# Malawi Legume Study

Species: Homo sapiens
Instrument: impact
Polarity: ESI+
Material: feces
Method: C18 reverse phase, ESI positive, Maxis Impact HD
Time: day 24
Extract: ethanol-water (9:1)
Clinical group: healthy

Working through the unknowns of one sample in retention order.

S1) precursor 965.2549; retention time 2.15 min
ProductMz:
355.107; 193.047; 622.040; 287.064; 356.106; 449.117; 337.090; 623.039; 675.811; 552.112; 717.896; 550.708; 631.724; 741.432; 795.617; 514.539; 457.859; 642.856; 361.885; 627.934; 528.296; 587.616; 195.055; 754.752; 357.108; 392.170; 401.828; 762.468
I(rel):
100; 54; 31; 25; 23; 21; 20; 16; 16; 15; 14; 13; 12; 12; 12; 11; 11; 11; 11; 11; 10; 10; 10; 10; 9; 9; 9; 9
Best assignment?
Ion formula probably C43H49O25+. Much of the strong signal is not assigned to this ion.

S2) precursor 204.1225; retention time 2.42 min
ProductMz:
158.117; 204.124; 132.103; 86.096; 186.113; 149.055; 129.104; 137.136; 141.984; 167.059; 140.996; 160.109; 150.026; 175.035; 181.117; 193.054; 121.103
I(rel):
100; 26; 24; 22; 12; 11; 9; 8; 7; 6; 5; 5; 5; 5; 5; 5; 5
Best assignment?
Neutral losses: CH2O2 to 158.117. The ion is C9H18NO4+. Likely class: Carboxylic acids and derivatives. A better scan would help confirm this.

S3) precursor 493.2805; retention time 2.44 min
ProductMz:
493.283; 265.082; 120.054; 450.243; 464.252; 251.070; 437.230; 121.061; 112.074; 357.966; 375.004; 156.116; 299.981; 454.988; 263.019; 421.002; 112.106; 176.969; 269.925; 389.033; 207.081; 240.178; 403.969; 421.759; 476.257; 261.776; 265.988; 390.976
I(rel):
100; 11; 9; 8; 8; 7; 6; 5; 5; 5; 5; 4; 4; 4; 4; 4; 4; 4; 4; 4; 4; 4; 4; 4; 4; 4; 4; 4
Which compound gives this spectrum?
The ion is C28H37N4O4+. A better scan would help confirm this.

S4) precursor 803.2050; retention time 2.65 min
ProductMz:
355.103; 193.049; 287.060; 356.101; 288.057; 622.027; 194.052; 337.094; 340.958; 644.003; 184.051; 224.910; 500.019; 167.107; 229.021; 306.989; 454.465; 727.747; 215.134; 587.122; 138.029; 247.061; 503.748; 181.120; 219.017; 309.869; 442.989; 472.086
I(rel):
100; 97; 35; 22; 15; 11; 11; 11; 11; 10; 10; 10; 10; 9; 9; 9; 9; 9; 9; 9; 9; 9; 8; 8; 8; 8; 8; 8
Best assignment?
Likely formula C37H38O20 ([M+H]+, ion C37H39O20+). Likely class: Flavonoids.

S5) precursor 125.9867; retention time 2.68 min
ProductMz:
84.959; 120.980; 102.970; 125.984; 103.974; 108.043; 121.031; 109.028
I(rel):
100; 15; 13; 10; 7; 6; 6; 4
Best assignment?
Likely calcium adduct ion: CaC3H4NO2+.

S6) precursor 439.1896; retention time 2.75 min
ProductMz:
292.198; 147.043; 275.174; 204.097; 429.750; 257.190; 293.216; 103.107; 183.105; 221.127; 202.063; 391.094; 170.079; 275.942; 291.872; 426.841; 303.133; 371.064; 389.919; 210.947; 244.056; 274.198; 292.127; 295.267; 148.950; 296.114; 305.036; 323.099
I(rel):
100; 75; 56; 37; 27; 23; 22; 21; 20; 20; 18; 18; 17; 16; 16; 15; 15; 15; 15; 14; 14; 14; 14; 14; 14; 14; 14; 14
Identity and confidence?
Ion formula probably C24H27N2O6+. A better scan would help confirm this.

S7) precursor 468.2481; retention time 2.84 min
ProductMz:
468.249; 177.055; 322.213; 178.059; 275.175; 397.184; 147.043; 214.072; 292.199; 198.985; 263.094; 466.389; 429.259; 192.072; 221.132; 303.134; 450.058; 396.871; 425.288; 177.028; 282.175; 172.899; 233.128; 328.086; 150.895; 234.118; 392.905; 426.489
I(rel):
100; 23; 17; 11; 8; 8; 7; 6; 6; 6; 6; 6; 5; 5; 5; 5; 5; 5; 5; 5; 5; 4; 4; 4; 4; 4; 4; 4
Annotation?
Ion formula probably C26H34N3O5+.
Possible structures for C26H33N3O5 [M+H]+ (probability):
- COc1cc(C=CC(=O)N(CCCN)CCCCNC(=O)C=Cc2ccc(O)cc2)ccc1O 7%
- COc1cc(C=CC(=O)NCCCNCCCCNC(=O)C=Cc2ccc(O)cc2)ccc1O 4%
- COc1cc(C=CC(=O)N(CCCCN)CCCNC(=O)C=Cc2ccc(O)cc2)ccc1O 3%
- none of these 86%

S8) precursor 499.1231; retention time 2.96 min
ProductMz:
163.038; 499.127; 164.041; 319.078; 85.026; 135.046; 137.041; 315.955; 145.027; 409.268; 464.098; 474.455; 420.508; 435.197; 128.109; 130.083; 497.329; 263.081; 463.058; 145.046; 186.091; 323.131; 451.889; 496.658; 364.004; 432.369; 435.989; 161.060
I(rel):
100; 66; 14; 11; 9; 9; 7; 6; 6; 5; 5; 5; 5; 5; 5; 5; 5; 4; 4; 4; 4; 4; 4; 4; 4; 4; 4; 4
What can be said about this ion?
Likely formula C25H22O11 ([M+H]+, ion C25H23O11+).

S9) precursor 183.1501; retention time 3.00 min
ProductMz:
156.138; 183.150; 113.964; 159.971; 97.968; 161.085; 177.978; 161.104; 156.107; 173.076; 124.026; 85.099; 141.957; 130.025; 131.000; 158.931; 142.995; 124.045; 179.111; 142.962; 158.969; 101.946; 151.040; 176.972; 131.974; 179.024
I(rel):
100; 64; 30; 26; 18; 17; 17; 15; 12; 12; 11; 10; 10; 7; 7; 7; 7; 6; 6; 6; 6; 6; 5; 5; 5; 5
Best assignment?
Neutral losses: HCN to 156.138. Likely formula C10H18N2O ([M+H]+, ion C10H19N2O+). Much of the strong signal is not assigned to this ion.

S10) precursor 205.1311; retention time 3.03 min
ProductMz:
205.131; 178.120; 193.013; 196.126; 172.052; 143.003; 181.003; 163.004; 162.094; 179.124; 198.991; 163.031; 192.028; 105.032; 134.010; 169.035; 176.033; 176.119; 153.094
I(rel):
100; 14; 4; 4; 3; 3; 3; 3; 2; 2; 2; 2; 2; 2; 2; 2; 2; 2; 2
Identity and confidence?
Neutral losses: HCN to 178.120. The ion is C10H18N2NaO+. A better scan would help confirm this.

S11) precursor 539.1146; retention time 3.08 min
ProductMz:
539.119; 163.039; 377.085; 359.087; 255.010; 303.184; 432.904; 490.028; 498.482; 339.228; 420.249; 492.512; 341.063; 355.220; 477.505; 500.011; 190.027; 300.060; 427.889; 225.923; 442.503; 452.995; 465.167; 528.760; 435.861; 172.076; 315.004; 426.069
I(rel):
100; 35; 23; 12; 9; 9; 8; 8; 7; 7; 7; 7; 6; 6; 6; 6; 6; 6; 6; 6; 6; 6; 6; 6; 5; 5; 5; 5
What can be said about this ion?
Ion formula probably C25H24NaO12+.

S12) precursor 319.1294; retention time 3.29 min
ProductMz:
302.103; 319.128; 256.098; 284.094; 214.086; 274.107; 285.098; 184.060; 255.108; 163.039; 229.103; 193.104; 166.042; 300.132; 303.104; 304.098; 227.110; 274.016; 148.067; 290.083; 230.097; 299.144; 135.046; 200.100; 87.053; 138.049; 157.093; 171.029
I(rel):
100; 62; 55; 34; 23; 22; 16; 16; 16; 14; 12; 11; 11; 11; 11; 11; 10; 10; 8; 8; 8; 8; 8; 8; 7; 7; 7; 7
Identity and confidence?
Neutral losses: NH3 to 302.103, CH3NO to 274.107. Ion formula probably C16H19N2O5+.

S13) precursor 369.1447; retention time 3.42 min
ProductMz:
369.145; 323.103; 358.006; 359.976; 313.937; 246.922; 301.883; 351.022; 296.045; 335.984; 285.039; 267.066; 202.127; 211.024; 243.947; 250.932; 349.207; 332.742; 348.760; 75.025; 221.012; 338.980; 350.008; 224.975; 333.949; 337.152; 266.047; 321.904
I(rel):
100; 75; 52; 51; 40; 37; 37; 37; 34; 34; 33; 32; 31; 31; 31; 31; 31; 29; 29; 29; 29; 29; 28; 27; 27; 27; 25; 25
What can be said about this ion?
Neutral losses: C2H6O to 323.103. Ion formula probably C18H22N2NaO5+. This ion alone may not settle the call. Much of the strong signal is not assigned to this ion.

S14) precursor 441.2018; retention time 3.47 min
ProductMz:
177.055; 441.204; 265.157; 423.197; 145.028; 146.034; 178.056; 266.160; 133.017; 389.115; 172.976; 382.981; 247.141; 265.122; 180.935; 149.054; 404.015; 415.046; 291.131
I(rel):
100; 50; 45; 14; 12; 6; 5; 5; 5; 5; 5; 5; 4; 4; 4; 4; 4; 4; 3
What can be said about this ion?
Likely Diferuloyl putrescine, COc1cc(C=CC(=O)NCCCCNC(=O)C=Cc2ccc(O)c(OC)c2)ccc1O or a close isomer (C24H28N2O6, [M+H]+). Likely class: Cinnamic acids and derivatives.
Possible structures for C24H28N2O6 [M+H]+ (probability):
- Diferuloyl putrescine, COc1cc(C=CC(=O)NCCCCNC(=O)C=Cc2ccc(O)c(OC)c2)ccc1O 45%
- COc1ccc(C=CC(=O)NCCCCNC(=O)C=Cc2ccc(OC)c(O)c2)cc1O 12%
- COc1cc(C=CC(=O)N(CCCCN)C(=O)C=Cc2ccc(O)c(OC)c2)ccc1O 3%
- COc1cc(C=CC(=O)NCCCCNC(=O)C=Cc2cccc(O)c2OC)ccc1O 3%
- none of these 37%

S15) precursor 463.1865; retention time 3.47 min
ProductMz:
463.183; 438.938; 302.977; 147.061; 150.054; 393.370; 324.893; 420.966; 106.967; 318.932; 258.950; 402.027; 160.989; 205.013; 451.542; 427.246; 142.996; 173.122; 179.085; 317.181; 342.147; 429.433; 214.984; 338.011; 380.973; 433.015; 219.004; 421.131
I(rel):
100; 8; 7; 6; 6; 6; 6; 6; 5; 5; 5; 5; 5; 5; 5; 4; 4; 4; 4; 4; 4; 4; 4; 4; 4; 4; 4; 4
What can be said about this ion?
Ion formula probably C24H28N2NaO6+. A better scan would help confirm this.
